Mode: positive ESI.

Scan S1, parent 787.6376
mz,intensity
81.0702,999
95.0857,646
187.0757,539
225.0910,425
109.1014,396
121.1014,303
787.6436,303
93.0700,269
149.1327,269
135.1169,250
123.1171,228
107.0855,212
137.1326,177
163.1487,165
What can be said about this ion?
C56H83O2+; most likely C56H82O2 as [M+H]+. No structure assigned. Confidence 0.82. tR 6.9 min.
Chance of each structure for C56H82O2 [M+H]+: beta-dihydromenaquinone-9, CC(C)=CCCC(C)=CCCC(C)=CCCC(C)=CCCC(C)=CCCC(C)=CCCC(C)=CCCC(C)CCCC(C)=CCC1=C(C)C(=O)c2ccccc2C1=O: 0.16; not listed: 0.84
Assigned peaks: 81.0702 C6H9+; 93.0700 C7H9+; 95.0857 C7H11+; 107.0855 C8H11+; 109.1014 C8H13+; 121.1014 C9H13+; 123.1171 C9H15+; 135.1169 C10H15+; 137.1326 C10H17+; 149.1327 C11H17+; 163.1487 C12H19+; 187.0757 C12H11O2+; 225.0910 C15H13O2+; 787.6436 precursor

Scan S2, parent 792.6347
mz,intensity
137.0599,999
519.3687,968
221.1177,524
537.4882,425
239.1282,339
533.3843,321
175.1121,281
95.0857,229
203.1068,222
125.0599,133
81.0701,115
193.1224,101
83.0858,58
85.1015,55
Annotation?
Small ions: 125.0599 C7H9O2+, 95.0857 C7H11+, 85.1015 C6H13+, 83.0858 C6H11+, 81.0701 C6H9+. Formula: undetermined. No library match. tR 6.9 min.

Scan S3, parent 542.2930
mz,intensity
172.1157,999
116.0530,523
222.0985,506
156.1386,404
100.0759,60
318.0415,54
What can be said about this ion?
Small ions: 156.1386 C9H18NO+, 100.0759 C5H10NO+. Formula: undetermined. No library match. tR 6.9 min.

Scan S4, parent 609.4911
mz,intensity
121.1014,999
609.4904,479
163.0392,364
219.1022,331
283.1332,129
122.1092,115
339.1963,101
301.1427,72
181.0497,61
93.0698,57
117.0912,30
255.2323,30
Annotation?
Best ion formula, uncertain: C40H65O4+. Confidence 0.65. tR 6.9 min.
Assigned peaks: 93.0698 C7H9+; 121.1014 C9H13+; 163.0392 C9H7O3+; 181.0497 C9H9O4+; 219.1022 C13H15O3+; 283.1332 C18H19O3+; 301.1427 C18H21O4+; 339.1963 C22H27O3+; 609.4904 precursor

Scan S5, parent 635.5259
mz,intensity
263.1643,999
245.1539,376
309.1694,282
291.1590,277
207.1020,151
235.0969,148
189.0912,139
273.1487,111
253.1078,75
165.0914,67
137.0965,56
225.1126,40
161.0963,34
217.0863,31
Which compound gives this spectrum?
Best ion formula, uncertain: C39H71O6+. Confidence 0.78. tR 7.0 min.
Assigned peaks: 137.0965 C9H13O+; 165.0914 C10H13O2+; 189.0912 C12H13O2+; 207.1020 C12H15O3+; 235.0969 C13H15O4+; 245.1539 C16H21O2+; 253.1078 C13H17O5+; 263.1643 C16H23O3+; 273.1487 C17H21O3+; 291.1590 C17H23O4+; 309.1694 C17H25O5+

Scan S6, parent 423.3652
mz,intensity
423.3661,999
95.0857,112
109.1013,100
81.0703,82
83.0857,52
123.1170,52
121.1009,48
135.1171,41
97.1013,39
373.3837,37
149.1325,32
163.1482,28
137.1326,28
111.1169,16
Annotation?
Small ions: 163.1482 C12H19+, 149.1325 C11H17+, 137.1326 C10H17+, 135.1171 C10H15+, 123.1170 C9H15+, 121.1009 C9H13+, 111.1169 C8H15+, 109.1013 C8H13+, 97.1013 C7H13+, 95.0857 C7H11+, 83.0857 C6H11+, 81.0703 C6H9+. Formula candidates: C27H51OS+ 0.36. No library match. tR 7.0 min.

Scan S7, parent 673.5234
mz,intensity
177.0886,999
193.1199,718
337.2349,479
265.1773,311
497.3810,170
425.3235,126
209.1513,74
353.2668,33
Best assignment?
Formula candidates: C36H74NaO9+ 0.24. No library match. tR 7.1 min.

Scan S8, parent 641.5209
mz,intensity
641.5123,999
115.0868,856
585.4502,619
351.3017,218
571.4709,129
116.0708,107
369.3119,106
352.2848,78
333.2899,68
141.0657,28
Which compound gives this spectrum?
Small ions: 116.0708 C5H10NO2+, 115.0868 C5H11N2O+. Formula: undetermined. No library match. tR 7.1 min.

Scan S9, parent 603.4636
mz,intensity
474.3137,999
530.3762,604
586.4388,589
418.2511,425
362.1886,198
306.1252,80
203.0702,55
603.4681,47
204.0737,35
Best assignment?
Losses from the precursor: NH3 to 586.4388. Formula candidates: C38H59N4O2+ 0.51. Under C38H59N4O2+: fragment formulas: 586.4388 C38H56N3O2+, 530.3762 C34H48N3O2+, 474.3137 C30H40N3O2+, 418.2511 C26H32N3O2+, 362.1886 C22H24N3O2+, 306.1252 C18H16N3O2+. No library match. tR 7.1 min.

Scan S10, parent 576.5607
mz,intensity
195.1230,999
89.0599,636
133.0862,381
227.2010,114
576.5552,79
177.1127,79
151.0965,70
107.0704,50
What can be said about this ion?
C34H74NO5+; most likely C34H70O5 as [M+NH4]+. No structure assigned. Confidence 0.87. tR 7.1 min.
Chance of each structure for C34H70O5 [M+NH4]+: CCCCCCCCCCCCCCCCCCCCCCCCCCOCCOCCOCCOCCO (in silico): 0.17; CCCCCCCCCCCCCOCCOCCOCCOCCOCCCCCCCCCCCCC: 0.07; not listed: 0.76
Assigned peaks: 107.0704 C4H11O3+; 151.0965 C6H15O4+; 195.1230 C8H19O5+; 227.2010 C14H27O2+; 576.5552 precursor

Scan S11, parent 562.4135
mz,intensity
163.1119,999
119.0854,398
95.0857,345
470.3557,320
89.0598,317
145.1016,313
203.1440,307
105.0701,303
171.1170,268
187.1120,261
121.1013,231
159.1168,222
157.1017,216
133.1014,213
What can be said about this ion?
Small ions: 171.1170 C13H15+, 159.1168 C12H15+, 157.1017 C12H13+, 145.1016 C11H13+, 133.1014 C10H13+, 121.1013 C9H13+, 119.0854 C9H11+, 105.0701 C8H9+, 95.0857 C7H11+, 89.0598 C4H9O2+. Formula candidates: C33H56NO6+ 0.22. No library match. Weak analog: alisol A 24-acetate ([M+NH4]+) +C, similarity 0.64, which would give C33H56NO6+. tR 7.2 min.

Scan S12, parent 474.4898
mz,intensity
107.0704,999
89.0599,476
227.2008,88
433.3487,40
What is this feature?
C29H64NO3+; most likely C29H60O3 as [M+NH4]+. No structure assigned. Confidence 0.75. tR 7.3 min.
Chance of each structure for C29H60O3 [M+NH4]+: CCCCCCCCCCCCCCCCCCCCCCCCCOCCOCCO (in silico): 0.15; 1-[2-(2-dodecoxyethoxy)ethoxy]tridecane, CCCCCCCCCCCCCOCCOCCOCCCCCCCCCCCC: 0.12; not listed: 0.73
Assigned peaks: 107.0704 C4H11O3+; 227.2008 C14H27O2+

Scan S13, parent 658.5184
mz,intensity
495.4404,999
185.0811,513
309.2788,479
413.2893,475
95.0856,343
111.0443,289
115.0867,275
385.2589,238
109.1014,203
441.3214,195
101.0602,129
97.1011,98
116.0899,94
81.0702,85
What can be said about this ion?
Small ions: 115.0867 C5H11N2O+, 111.0443 C6H7O2+, 109.1014 C8H13+, 101.0602 C5H9O2+, 97.1011 C7H13+, 95.0856 C7H11+, 81.0702 C6H9+. Formula: undetermined. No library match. tR 7.3 min.

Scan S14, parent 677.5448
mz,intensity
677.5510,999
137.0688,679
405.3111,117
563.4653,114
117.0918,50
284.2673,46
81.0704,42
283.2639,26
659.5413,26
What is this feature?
Small ions: 117.0918 C6H13O2+, 81.0704 C6H9+. Formula: undetermined. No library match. tR 7.3 min.

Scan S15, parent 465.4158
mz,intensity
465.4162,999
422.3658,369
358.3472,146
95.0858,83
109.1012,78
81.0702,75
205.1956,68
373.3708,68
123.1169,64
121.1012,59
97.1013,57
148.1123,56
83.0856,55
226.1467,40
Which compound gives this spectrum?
Small ions: 148.1123 C10H14N+, 123.1169 C9H15+, 121.1012 C9H13+, 109.1012 C8H13+, 97.1013 C7H13+, 95.0858 C7H11+, 83.0856 C6H11+, 81.0702 C6H9+. Formula: undetermined. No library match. tR 7.5 min.

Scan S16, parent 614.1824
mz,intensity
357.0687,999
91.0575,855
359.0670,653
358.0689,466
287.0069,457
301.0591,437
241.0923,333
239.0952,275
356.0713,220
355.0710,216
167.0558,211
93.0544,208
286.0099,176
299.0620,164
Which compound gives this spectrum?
Small ions: 93.0544 C3H9O3+. Formula: undetermined. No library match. tR 7.5 min.

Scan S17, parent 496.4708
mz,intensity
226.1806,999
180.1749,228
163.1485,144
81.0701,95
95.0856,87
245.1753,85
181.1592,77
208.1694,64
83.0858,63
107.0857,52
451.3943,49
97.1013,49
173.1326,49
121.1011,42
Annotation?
Small ions: 163.1485 C12H19+, 107.0857 C8H11+, 95.0856 C7H11+, 83.0858 C6H11+, 81.0701 C6H9+. Formula candidates: C31H62NO3+ 0.37. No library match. tR 7.6 min.

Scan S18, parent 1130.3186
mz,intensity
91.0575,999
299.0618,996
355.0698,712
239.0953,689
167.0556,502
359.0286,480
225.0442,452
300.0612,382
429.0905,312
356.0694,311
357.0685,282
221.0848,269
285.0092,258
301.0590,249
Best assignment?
Reads as siloxane background ion. Confidence 0.95. tR 7.6 min.

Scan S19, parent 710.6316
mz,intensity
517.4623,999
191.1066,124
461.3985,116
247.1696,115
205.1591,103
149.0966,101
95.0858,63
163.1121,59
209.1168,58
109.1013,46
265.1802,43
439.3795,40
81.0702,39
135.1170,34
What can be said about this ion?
Small ions: 163.1121 C11H15O+, 149.0966 C10H13O+, 95.0858 C7H11+. Formula: undetermined. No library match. tR 7.6 min.

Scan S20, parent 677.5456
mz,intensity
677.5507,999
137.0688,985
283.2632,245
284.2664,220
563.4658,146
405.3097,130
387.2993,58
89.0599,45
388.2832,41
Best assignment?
Formula candidates: C40H73N2O6+ 0.62. Top candidate: [M+H]+ of C40H72N2O6. Under C40H73N2O6+: fragments: 563.4658 C35H63O5+, 388.2832 C24H38NO3+, 387.2993 C24H39N2O2+, 283.2632 C18H35O2+. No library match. tR 7.7 min.

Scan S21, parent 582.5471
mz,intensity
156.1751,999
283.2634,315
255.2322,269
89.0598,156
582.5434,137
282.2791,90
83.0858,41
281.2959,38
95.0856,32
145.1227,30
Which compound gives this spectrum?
Best ion formula, uncertain: C36H72NO4+. Confidence 0.61. tR 7.7 min.
Assigned peaks: 83.0858 C6H11+; 156.1751 C10H22N+; 255.2322 C16H31O2+; 282.2791 C18H36NO+; 283.2634 C18H35O2+; 582.5434 precursor

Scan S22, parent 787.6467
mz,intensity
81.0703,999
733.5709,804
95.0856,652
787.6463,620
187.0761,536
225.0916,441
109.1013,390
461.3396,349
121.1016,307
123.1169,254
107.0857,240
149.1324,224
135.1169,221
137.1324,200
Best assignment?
Small ions: 149.1324 C11H17+, 137.1324 C10H17+, 135.1169 C10H15+, 123.1169 C9H15+, 121.1016 C9H13+, 109.1013 C8H13+, 107.0857 C8H11+, 95.0856 C7H11+, 81.0703 C6H9+. Formula: undetermined. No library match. tR 7.7 min.

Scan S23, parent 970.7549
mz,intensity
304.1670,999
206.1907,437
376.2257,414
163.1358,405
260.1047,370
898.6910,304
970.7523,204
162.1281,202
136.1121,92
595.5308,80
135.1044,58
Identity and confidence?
Small ions: 162.1281 C11H16N+, 136.1121 C9H14N+. Formula: undetermined. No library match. tR 7.7 min.

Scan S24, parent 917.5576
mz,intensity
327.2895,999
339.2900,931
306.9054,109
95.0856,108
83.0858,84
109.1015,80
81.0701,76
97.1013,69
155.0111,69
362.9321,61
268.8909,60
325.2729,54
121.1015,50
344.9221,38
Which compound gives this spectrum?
Best ion formula, uncertain: C44H87O15P2+. Confidence 0.72. tR 7.7 min.
Assigned peaks: 81.0701 C6H9+; 83.0858 C6H11+; 95.0856 C7H11+; 97.1013 C7H13+; 109.1015 C8H13+; 121.1015 C9H13+; 155.0111 C3H8O5P+; 325.2729 C20H37O3+; 327.2895 C20H39O3+; 339.2900 C21H39O3+

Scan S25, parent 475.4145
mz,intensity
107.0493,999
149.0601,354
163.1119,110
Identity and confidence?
Tentatively octadecyl 3-(3-tert-butyl-4-hydroxyphenyl)propanoate, CCCCCCCCCCCCCCCCCCOC(=O)CCc1ccc(O)c(C(C)(C)C)c1 or a related isomer (C31H54O3, [M+H]+). Class: Fatty Acyls. Confidence 0.52. tR 7.9 min.
Chance of each structure for C31H54O3 [M+H]+: octadecyl 3-(3-tert-butyl-4-hydroxyphenyl)propanoate, CCCCCCCCCCCCCCCCCCOC(=O)CCc1ccc(O)c(C(C)(C)C)c1: 0.50; tetradecyl 3-(3,5-ditert-butyl-4-hydroxyphenyl)propanoate, CCCCCCCCCCCCCCOC(=O)CCc1cc(C(C)(C)C)c(O)c(C(C)(C)C)c1: 0.04; not listed: 0.46
Assigned peaks: 107.0493 C7H7O+; 149.0601 C9H9O2+; 163.1119 C11H15O+

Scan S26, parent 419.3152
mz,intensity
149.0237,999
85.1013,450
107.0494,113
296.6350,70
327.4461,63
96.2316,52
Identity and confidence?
Likely Diisononyl phthalate, CC(C)CCCCCCOC(=O)c1ccccc1C(=O)OCCCCCCC(C)C or a close isomer (C26H42O4, [M+H]+). Class: Benzene and substituted derivatives. Confidence 0.82. tR 8.3 min.
Chance of each structure for C26H42O4 [M+H]+: Diisononyl phthalate, CC(C)CCCCCCOC(=O)c1ccccc1C(=O)OCCCCCCC(C)C: 0.41; Dinonyl phthalate, CCCCCCCCCOC(=O)c1ccccc1C(=O)OCCCCCCCCC: 0.07; Octyl decyl phthalate, CCCCCCCCCCOC(=O)c1ccccc1C(=O)OCCCCCCCC: 0.04; 2-(15-methylheptadecoxycarbonyl)benzoic acid, CCC(C)CCCCCCCCCCCCCCOC(=O)c1ccccc1C(=O)O: 0.04; bis(2-ethylheptyl) benzene-1,2-dicarboxylate, CCCCCC(CC)COC(=O)c1ccccc1C(=O)OCC(CC)CCCCC: 0.03; not listed: 0.41
Assigned peaks: 85.1013 C6H13+; 107.0494 C7H7O+; 149.0237 C8H5O3+

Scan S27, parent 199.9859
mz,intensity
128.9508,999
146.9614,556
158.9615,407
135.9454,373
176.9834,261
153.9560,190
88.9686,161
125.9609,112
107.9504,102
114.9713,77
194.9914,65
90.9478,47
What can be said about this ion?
Reads as inorganic or metal-containing ion. Confidence 0.80. tR 9.0 min.

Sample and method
Source: Amycolatopsis
MS platform: Q-Exactive
Preparation in this study: Cell culture extracts analysed by LC-MS/MS on a Q-Exactive instrument.
Study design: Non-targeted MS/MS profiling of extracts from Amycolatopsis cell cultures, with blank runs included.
Method: Q-Exactive LC-MS/MS
Material: cell culture extract
Study: Amycolatopsis Extracts
Keywords: Amycolatopsis, LC-MS/MS, extracts
